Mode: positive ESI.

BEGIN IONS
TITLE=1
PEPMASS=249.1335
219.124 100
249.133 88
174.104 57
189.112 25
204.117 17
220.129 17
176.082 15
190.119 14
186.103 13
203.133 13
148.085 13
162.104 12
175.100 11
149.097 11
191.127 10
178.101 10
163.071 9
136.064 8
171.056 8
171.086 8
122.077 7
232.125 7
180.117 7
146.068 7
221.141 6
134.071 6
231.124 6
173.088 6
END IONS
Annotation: Mass differences fit CH2O to 219.124, C2H4O2 to 189.112, C2H5NO2 to 174.104. Ranked ion formulas (unconfirmed): C12H17N4O2+ 0.27. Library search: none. Retention time: 0.4 min.

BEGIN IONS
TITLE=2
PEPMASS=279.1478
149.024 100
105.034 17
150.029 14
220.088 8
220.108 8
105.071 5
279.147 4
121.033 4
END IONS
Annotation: Ranked ion formulas (unconfirmed): C10H23N4O3S+ 0.09. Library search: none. Retention time: 1.2 min.

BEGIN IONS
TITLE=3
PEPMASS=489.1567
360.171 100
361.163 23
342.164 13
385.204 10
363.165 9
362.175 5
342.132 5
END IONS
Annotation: Best ion formula, uncertain: C21H27FN4NaO5S+. This ion alone may not settle the call. Retention time: 2.7 min.

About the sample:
Source given for the study: animalia
MS platform: maXis
Preparation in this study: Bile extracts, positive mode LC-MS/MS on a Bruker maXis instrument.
Material: bile
Method: positive mode LC-MS/MS, maXis
Data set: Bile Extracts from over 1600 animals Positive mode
Tags: Bile Acids, Animals, Bile Salts
